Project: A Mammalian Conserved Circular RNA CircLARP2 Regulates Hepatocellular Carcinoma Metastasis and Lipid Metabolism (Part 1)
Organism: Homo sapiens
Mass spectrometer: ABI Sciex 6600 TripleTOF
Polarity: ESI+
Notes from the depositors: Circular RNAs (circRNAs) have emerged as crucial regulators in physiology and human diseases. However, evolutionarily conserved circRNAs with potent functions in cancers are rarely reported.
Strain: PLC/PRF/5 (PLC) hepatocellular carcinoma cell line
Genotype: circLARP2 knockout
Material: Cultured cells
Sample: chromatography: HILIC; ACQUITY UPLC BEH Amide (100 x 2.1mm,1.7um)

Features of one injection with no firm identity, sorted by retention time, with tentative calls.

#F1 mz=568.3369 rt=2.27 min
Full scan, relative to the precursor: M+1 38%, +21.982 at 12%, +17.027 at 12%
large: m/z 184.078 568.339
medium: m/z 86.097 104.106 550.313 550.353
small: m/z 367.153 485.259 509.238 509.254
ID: The ion is C30H51NO7P+. A better scan would help confirm this. Much of the strong signal is not assigned to this ion.

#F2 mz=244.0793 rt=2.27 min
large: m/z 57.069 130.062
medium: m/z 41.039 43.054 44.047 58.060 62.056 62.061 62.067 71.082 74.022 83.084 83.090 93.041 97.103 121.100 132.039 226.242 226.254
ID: Low-mass fragments fit 62.061 C2H8NO+, 57.069 C4H9+, 43.054 C3H7+, 41.039 C3H5+. The spectrum may be mixed.

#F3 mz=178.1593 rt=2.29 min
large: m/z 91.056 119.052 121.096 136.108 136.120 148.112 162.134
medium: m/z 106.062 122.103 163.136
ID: The ion is C12H20N+. A better scan would help confirm this. Much of the strong signal is not assigned to this ion. The spectrum may be mixed.

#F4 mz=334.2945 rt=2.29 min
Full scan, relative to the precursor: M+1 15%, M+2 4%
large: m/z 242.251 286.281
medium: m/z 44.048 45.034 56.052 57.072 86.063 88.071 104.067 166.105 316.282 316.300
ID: The ion is C18H40NO4+. A better scan would help confirm this. Much of the strong signal is not assigned to this ion.

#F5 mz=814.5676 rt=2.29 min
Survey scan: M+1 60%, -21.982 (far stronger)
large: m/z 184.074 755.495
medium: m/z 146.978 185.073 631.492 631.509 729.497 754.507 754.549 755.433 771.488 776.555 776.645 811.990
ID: Mass differences fit C3H9N to 755.495, C2H4O2 to 754.549.

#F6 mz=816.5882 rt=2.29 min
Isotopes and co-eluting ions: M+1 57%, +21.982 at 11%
large: m/z 184.076 [C12H10NO+] 816.593 [precursor]
ID: Tentative composition C46H84NNaO7P+. Class: Glycerophospholipids. Another ion of the same compound would help confirm this.

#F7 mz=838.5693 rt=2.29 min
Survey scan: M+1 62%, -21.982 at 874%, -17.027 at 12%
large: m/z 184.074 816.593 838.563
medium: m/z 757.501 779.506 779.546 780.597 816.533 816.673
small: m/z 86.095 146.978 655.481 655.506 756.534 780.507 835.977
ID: Tentative composition C45H86KNO8P+. Another ion of the same compound would help confirm this.

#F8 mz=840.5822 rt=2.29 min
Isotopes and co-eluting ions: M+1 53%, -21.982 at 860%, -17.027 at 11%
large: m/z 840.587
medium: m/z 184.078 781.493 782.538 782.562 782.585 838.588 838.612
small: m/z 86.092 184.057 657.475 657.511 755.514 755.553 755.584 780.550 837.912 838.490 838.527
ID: Tentative composition C48H84NNaO7P+. Another ion of the same compound would help confirm this.

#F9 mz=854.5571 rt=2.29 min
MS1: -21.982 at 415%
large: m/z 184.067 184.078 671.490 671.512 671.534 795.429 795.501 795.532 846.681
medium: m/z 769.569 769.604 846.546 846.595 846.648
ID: Tentative composition C48H82NNaO8P+. Another ion of the same compound would help confirm this.

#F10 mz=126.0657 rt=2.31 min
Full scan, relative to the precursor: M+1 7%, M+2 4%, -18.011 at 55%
large: m/z 56.050 [C3H6N+ loss of C2H2N2O] 81.042 84.043 [C4H6NO+ loss of CH2N2]
ID: C5H8N3O+; most likely C5H7N3O as [M+H]+. No structure assigned.
Candidates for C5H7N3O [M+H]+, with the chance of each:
2-amino-4-hydroxy-6-methylpyrimidine, Cc1cc(O)nc(N)n1, p=0.41
other, p=0.59

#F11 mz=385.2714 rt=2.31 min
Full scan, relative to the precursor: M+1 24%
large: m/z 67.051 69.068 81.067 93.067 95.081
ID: The ion is C25H37O3+. A better scan would help confirm this. Much of the strong signal is not assigned to this ion.

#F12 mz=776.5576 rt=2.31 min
large: m/z 184.074 385.277 387.284 776.554 [precursor]
medium: m/z 86.093 109.098 307.283 385.246 386.262 386.276 387.298 390.274 [C20H41NO4P+] 391.271 392.253 392.281 [C23H38NO4+] 392.309 413.295 466.332 522.354 [C26H53NO7P+] 635.509 635.555 758.564
ID: Tentative composition C45H79NO7P+. Class: Glycerophospholipids.

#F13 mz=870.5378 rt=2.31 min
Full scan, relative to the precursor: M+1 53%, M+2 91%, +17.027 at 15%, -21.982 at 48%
large: m/z 184.072 811.484 862.586 862.640
medium: m/z 753.487 788.559 811.504 [C46H77KO7P+ loss of C2H5NO] 812.549 812.617 862.685
ID: Likely the lipid PC 40:7 (C48H82NO8P, [M+K]+). Another ion of the same compound would help confirm this.

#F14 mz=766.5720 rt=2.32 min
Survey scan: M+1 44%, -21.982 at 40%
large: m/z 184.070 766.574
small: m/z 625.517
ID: The ion is C44H81NO7P+. A better scan would help confirm this.

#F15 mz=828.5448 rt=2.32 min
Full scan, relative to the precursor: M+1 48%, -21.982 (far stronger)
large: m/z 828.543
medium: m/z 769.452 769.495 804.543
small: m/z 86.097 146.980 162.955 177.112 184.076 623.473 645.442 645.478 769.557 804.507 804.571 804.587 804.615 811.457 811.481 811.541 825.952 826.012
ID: Tentative composition C46H80NNaO8P+. Another ion of the same compound would help confirm this.

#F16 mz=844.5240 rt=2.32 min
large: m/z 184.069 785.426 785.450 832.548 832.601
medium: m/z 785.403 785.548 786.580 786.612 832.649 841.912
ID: Tentative composition C46H80KNO8P+. Another ion of the same compound would help confirm this. The spectrum may be mixed.

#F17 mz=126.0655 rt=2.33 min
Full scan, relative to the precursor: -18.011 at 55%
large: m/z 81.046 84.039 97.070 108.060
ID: C5H8N3O+; most likely C5H7N3O as [M+H]+. No structure assigned. Much of the strong signal is not assigned to this ion.

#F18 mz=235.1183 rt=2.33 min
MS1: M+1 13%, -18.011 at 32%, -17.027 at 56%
large: m/z 110.070 [C5H8N3+]
medium: m/z 43.017 57.065 69.071 [C5H9+] 70.067 81.044 [C4H5N2+] 82.054 82.062 83.057 93.045 [C5H5N2+] 95.059 [C5H7N2+] 98.055 101.056 103.049 [C3H7N2O2+] 112.084 114.121 115.131 123.060 125.076 137.069 166.051 166.067
ID: [M+H]+ of C11H14N4O2; best candidate, uncertain: Cyclo(his-pro), O=C1C(Cc2cnc[nH]2)N=C(O)C2CCCN12. Class: Carboxylic acids and derivatives.
Candidates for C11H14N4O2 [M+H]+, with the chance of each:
Cyclo(his-pro), O=C1C(Cc2cnc[nH]2)N=C(O)C2CCCN12, p=0.56
other, p=0.44

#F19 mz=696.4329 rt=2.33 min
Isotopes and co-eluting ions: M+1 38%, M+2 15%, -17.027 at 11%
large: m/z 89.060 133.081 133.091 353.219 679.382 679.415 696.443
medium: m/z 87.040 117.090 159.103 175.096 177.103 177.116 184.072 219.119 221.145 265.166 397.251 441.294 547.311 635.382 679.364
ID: Tentative composition C30H66NO16+.

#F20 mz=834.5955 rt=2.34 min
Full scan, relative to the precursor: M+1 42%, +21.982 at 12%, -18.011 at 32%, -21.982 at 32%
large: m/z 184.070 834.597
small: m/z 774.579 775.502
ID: Tentative composition C48H85NO8P+. A better scan would help confirm this.

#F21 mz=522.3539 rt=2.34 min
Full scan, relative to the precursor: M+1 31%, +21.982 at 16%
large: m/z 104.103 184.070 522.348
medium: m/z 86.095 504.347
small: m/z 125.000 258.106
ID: The ion is C26H53NO7P+. A better scan would help confirm this.

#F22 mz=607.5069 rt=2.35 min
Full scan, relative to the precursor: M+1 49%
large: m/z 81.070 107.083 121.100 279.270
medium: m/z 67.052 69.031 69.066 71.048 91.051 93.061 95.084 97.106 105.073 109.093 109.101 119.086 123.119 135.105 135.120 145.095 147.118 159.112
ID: Low-mass fragments fit 119.086 C9H11+, 81.070 C6H9+.
